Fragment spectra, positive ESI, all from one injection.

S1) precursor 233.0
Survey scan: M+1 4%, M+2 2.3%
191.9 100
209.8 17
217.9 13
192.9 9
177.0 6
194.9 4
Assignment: Reads as inorganic or metal-containing ion. Estimated probability 0.80. Observed at 4.4 min. Collision energy 35.

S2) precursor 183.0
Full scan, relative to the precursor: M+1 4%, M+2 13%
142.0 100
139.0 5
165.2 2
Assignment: Reads as inorganic or metal-containing ion. Estimated probability 0.65. Observed at 4.1 min. Collision energy 35.

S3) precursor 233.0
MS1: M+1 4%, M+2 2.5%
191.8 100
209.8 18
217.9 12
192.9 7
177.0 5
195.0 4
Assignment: Reads as inorganic or metal-containing ion. This scan alone may not settle the call. Estimated probability 0.78. Observed at 4.3 min. Collision energy 35.

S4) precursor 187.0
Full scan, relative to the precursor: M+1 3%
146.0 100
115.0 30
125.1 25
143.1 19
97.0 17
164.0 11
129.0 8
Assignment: Reads as inorganic or metal-containing ion. This scan alone may not settle the call. Estimated probability 0.78. Observed at 4.3 min. Collision energy 35.

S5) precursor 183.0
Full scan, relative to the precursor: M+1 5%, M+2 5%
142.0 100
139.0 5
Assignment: Reads as inorganic or metal-containing ion. Estimated probability 0.65. Observed at 4.3 min. Collision energy 35.

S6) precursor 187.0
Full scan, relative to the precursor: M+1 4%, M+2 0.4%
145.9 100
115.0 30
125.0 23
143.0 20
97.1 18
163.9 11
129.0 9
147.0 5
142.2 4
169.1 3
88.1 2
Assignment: Reads as inorganic or metal-containing ion. This scan alone may not settle the call. Estimated probability 0.78. Observed at 4.1 min. Collision energy 35.

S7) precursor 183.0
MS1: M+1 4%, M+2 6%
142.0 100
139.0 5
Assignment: Reads as inorganic or metal-containing ion. Estimated probability 0.65. Observed at 4.4 min. Collision energy 35.

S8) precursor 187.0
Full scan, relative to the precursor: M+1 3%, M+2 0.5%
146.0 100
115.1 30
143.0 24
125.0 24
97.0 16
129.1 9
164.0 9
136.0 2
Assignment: Reads as inorganic or metal-containing ion. This scan alone may not settle the call. Estimated probability 0.78. Observed at 4.2 min. Collision energy 35.

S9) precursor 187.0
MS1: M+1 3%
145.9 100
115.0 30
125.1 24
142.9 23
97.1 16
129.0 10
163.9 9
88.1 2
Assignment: Reads as inorganic or metal-containing ion. Estimated probability 0.80. Observed at 4.2 min. Collision energy 35.

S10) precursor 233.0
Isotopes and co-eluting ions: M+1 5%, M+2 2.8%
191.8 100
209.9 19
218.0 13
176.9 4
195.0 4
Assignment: Reads as inorganic or metal-containing ion. This scan alone may not settle the call. Estimated probability 0.78. Observed at 4.1 min. Collision energy 35.

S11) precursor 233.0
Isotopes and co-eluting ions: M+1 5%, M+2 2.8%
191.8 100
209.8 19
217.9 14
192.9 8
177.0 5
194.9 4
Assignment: Reads as inorganic or metal-containing ion. This scan alone may not settle the call. Estimated probability 0.78. Observed at 4.3 min. Collision energy 35.

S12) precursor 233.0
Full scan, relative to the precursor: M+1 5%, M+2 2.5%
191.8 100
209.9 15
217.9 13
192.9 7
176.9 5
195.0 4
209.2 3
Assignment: Reads as inorganic or metal-containing ion. Estimated probability 0.80. Observed at 4.4 min. Collision energy 35.

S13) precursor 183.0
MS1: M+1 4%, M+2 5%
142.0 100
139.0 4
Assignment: Reads as inorganic or metal-containing ion. Estimated probability 0.65. Observed at 4.4 min. Collision energy 35.

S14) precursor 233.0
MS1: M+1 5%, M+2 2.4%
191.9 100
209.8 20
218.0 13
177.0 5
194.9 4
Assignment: Reads as inorganic or metal-containing ion. This scan alone may not settle the call. Estimated probability 0.78. Observed at 4.0 min. Collision energy 35.

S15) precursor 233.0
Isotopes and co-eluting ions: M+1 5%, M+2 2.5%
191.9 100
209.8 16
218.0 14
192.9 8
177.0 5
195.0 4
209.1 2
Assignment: Reads as inorganic or metal-containing ion. This scan alone may not settle the call. Estimated probability 0.78. Observed at 4.2 min. Collision energy 35.

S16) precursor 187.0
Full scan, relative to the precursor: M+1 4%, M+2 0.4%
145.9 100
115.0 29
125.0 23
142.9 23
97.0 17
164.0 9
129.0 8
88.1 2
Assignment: Reads as inorganic or metal-containing ion. Estimated probability 0.65. Observed at 4.5 min. Collision energy 35.

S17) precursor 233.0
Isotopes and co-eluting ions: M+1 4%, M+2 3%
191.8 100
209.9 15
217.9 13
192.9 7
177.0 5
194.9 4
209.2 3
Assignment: Reads as inorganic or metal-containing ion. This scan alone may not settle the call. Estimated probability 0.78. Observed at 4.5 min. Collision energy 35.

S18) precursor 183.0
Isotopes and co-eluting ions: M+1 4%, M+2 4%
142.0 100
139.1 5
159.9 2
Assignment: Reads as inorganic or metal-containing ion. This scan alone may not settle the call. Estimated probability 0.78. Observed at 4.4 min. Collision energy 35.

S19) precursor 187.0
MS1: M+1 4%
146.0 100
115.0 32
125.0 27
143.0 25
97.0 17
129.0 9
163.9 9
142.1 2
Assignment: Reads as inorganic or metal-containing ion. This scan alone may not settle the call. Estimated probability 0.78. Observed at 4.4 min. Collision energy 35.

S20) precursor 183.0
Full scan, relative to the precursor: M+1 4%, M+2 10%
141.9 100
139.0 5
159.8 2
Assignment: Reads as inorganic or metal-containing ion. Estimated probability 0.65. Observed at 4.1 min. Collision energy 35.

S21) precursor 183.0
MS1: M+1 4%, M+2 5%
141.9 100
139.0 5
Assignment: Reads as inorganic or metal-containing ion. Estimated probability 0.80. Observed at 4.2 min. Collision energy 35.

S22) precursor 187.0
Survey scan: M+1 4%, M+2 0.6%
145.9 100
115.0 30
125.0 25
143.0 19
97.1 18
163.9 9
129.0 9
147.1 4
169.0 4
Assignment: Reads as inorganic or metal-containing ion. This scan alone may not settle the call. Estimated probability 0.78. Observed at 4.0 min. Collision energy 35.

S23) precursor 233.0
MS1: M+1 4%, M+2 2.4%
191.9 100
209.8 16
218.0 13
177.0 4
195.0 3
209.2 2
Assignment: Reads as inorganic or metal-containing ion. This scan alone may not settle the call. Estimated probability 0.78. Observed at 4.1 min. Collision energy 35.

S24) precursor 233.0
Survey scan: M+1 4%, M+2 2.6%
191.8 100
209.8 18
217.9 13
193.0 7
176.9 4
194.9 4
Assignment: Reads as inorganic or metal-containing ion. This scan alone may not settle the call. Estimated probability 0.78. Observed at 4.3 min. Collision energy 35.

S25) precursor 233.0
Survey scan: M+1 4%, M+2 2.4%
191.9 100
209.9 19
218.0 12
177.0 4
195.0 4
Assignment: Reads as inorganic or metal-containing ion. Estimated probability 0.65. Observed at 4.5 min. Collision energy 35.

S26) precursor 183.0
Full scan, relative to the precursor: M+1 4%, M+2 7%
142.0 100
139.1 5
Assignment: Reads as inorganic or metal-containing ion. This scan alone may not settle the call. Estimated probability 0.78. Observed at 4.2 min. Collision energy 35.

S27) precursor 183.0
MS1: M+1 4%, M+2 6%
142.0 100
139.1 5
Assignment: Reads as inorganic or metal-containing ion. Estimated probability 0.65. Observed at 4.1 min. Collision energy 35.

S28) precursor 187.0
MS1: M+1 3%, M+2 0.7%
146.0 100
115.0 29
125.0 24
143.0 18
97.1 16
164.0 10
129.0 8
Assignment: Reads as inorganic or metal-containing ion. This scan alone may not settle the call. Estimated probability 0.78. Observed at 4.3 min. Collision energy 35.

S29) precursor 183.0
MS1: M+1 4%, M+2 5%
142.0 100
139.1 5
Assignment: Reads as inorganic or metal-containing ion. Estimated probability 0.65. Observed at 4.3 min. Collision energy 35.

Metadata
Listed for the study as a whole: Physcomitrium patens, blank sample
Mass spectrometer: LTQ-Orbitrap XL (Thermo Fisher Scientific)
Run details: organism: Physcomitrium patens; tissue: gametophore; strain: Gransden
Project: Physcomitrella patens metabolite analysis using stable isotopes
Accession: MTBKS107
